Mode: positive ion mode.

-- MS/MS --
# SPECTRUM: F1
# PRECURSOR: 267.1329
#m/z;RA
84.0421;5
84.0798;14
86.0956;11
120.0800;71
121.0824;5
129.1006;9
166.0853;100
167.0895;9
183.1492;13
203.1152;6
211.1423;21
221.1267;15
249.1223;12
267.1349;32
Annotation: Likely H-Thr-Phe-OH, CC(O)C(N)C(=O)NC(Cc1ccccc1)C(=O)O or a close isomer (C13H18N2O4, [M+H]+). Class: Carboxylic acids and derivatives. Estimated probability 0.81. RT = 0.7 min.
Fragment ions: 84.0798: C5H10N+; 86.0956: C5H12N+; 129.1006: C6H13N2O+; 166.0853: C9H12NO2+; 183.1492: C10H19N2O+; 203.1152: C12H15N2O+; 211.1423: C11H19N2O2+; 221.1267: C12H17N2O2+; 249.1223: C13H17N2O3+; 267.1349: precursor
Chance of each structure for C13H18N2O4 [M+H]+: H-Thr-Phe-OH, CC(O)C(N)C(=O)NC(Cc1ccccc1)C(=O)O: 0.81; not listed: 0.19

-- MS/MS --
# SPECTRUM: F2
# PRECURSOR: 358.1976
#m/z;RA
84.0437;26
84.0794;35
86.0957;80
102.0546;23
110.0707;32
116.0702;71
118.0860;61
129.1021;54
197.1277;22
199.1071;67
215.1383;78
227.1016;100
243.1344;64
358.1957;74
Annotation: Tentatively Glu-Leu-Pro, CC(C)CC(NC(=O)C(N)CCC(=O)O)C(=O)N1CCCC1C(=O)O or a related isomer (C16H27N3O6, [M+H]+). Class: Carboxylic acids and derivatives. Estimated probability 0.50. RT = 1.3 min.
Fragment ions: 84.0437: C4H6NO+; 84.0794: C5H10N+; 86.0957: C5H12N+; 102.0546: C4H8NO2+; 110.0707: C5H8N3+; 116.0702: C5H10NO2+; 118.0860: C5H12NO2+; 129.1021: C6H13N2O+; 197.1277: C10H17N2O2+; 199.1071: C9H15N2O3+; 215.1383: C10H19N2O3+; 227.1016: C10H15N2O4+; 243.1344: C14H17N3O+•; 358.1957: precursor
Chance of each structure for C16H27N3O6 [M+H]+: Glu-Leu-Pro, CC(C)CC(NC(=O)C(N)CCC(=O)O)C(=O)N1CCCC1C(=O)O: 0.27; Glu-Ile-Pro, CCC(C)C(NC(=O)C(N)CCC(=O)O)C(=O)N1CCCC1C(=O)O: 0.12; not listed: 0.61

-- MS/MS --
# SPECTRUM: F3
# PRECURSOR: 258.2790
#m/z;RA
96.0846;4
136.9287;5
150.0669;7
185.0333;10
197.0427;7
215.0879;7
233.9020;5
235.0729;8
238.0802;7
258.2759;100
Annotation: Best ion formula, uncertain: C16H36NO+. RT = 4.3 min

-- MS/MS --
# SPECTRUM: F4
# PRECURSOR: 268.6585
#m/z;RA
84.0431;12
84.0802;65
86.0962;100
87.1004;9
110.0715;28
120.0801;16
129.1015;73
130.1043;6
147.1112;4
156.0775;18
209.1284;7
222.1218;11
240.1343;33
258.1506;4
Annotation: Unknown. RT = 1.2 min

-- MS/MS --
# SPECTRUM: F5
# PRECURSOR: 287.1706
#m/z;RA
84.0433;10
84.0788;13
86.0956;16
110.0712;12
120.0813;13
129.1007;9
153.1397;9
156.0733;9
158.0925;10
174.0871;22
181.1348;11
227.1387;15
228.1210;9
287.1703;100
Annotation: Ion C12H23N4O4+, likely [M+H]+ of C12H22N4O4; structure open. Class: Carboxylic acids and derivatives. Estimated probability 0.85. RT = 2.1 min.
Fragment ions: 84.0433: C4H6NO+; 86.0956: C5H12N+; 110.0712: C5H8N3+; 129.1007: C6H13N2O+; 174.0871: C6H12N3O3+; 227.1387: C11H19N2O3+; 228.1210: C11H18NO4+; 287.1703: precursor

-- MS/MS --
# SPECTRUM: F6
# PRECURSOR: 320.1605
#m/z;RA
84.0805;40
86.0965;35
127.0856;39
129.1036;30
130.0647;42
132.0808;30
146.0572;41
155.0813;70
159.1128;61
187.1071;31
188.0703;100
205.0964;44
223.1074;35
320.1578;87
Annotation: Best ion formula, uncertain: C16H22N3O4+. Estimated probability 0.63. RT = 1.4 min.
Fragment ions: 84.0805: C5H10N+; 86.0965: C5H12N+; 127.0856: C6H11N2O+; 130.0647: C9H8N+; 132.0808: C9H10N+; 155.0813: C7H11N2O2+; 159.1128: C7H15N2O2+; 187.1071: C8H15N2O3+; 188.0703: C11H10NO2+; 205.0964: C11H13N2O2+; 223.1074: C11H15N2O3+; 320.1578: precursor
Chance of each structure: 3-(1H-indol-3-yl)-2-(5-oxopentanoylamino)propanoic acid, O=CCCCC(=O)NC(Cc1c[nH]c2ccccc12)C(=O)O as [M+NH4]+: 0.14; NC(CO)CCC(=O)NC(Cc1c[nH]c2ccccc12)C(=O)O as [M+H]+: 0.13; not listed: 0.73

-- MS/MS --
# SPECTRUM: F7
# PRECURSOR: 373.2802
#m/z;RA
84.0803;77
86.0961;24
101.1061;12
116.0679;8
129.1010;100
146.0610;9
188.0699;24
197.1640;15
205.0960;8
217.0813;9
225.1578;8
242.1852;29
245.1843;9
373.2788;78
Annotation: Tentatively Lys-Ile-Leu, CCC(C)C(NC(=O)C(N)CCCCN)C(=O)NC(CC(C)C)C(=O)O or a related isomer (C18H36N4O4, [M+H]+). Estimated probability 0.51. RT = 0.8 min.
Fragment ions: 84.0803: C5H10N+; 86.0961: C5H12N+; 101.1061: C5H13N2+; 129.1010: C6H13N2O+; 188.0699: C11H10NO2+; 197.1640: C11H21N2O+; 205.0960: C11H13N2O2+; 225.1578: C12H21N2O2+; 242.1852: C12H24N3O2+; 245.1843: C12H25N2O3+; 373.2788: precursor

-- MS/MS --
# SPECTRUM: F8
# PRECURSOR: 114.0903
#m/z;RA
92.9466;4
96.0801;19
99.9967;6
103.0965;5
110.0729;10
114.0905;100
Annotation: Best ion formula, uncertain: C6H12NO+. This scan alone may not settle the call. RT = 4.1 min

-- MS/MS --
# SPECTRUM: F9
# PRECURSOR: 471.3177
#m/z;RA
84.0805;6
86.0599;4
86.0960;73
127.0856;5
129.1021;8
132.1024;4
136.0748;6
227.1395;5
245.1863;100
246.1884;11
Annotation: Small ions: 129.1021 C6H13N2O+, 86.0960 C5H12N+, 84.0805 C5H10N+. Often a marker: 86.0960 (leucine or isoleucine immonium); isomers are possible. RT = 2.0 min

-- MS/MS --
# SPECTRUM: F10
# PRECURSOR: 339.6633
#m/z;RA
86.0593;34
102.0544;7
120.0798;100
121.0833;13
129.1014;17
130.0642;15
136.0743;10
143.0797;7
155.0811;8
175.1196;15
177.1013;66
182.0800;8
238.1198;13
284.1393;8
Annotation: Small ions: 130.0642 C9H8N+, 102.0544 C4H8NO2+, 86.0593 C4H8NO+. Often a marker: 130.0642 (indole methylene); isomers are possible. RT = 0.7 min

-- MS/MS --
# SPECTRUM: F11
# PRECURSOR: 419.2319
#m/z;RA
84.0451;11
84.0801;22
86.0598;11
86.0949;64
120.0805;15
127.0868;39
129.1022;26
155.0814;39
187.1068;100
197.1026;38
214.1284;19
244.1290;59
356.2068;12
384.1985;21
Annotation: Small ions: 129.1022 C6H13N2O+, 127.0868 C6H11N2O+, 86.0949 C5H12N+, 86.0598 C4H8NO+, 84.0801 C5H10N+, 84.0451 C4H6NO+. Often a marker: 86.0949 (leucine or isoleucine immonium), 84.0801 (lysine or pipecolate immonium); isomers are possible. RT = 1.4 min

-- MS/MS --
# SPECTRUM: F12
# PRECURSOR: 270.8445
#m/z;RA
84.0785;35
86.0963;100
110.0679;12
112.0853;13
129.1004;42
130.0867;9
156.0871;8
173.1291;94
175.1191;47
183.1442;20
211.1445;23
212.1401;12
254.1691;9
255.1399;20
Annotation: Unassigned. RT = 2.1 min

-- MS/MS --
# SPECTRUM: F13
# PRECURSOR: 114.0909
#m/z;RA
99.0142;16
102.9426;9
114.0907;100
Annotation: Best ion formula, uncertain: C6H12NO+. This scan alone may not settle the call. RT = 6.8 min

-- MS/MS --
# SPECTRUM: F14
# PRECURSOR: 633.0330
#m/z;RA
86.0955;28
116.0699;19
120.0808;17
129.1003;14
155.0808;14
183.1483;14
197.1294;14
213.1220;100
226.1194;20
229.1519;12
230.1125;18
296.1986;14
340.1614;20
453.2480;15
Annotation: Small ions: 116.0699 C5H10NO2+, 86.0955 C5H12N+. Often a marker: 86.0955 (leucine or isoleucine immonium); isomers are possible. RT = 2.8 min

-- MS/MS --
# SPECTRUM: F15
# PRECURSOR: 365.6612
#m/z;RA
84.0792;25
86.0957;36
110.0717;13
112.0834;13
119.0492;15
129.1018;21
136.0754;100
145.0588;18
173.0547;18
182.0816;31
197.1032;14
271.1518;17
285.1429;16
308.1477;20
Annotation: Small ions: 145.0588 C5H9N2O3+, 136.0754 C8H10NO+, 86.0957 C5H12N+, 84.0792 C5H10N+. Often a marker: 136.0754 (tyrosine immonium), 86.0957 (leucine or isoleucine immonium), 84.0792 (lysine or pipecolate immonium); isomers are possible. RT = 1.5 min

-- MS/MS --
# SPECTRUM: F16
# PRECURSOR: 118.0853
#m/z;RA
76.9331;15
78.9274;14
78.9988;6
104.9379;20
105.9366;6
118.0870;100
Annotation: Best ion formula, uncertain: C5H12NO2+. This scan alone may not settle the call. RT = 7.4 min

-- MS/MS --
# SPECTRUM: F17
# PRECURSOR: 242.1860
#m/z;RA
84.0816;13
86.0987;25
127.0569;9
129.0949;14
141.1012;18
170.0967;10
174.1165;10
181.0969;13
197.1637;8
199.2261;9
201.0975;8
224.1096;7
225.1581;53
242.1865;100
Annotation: Ion C12H24N3O2+, likely [M+H]+ of C12H23N3O2; structure open. RT = 9.8 min

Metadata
Organism listed for the study: Homo sapiens
Mass spectrometer: maXis
Setting: aerobic
Method: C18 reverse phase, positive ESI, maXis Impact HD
Strain: Streptococcus sp. AS20
Material: culture supernatant
Extract: SPE, 100% methanol elution
Medium: reinforced clostridial medium
Title: HMP cultures full set
Tags: bacteria, cultures, gut
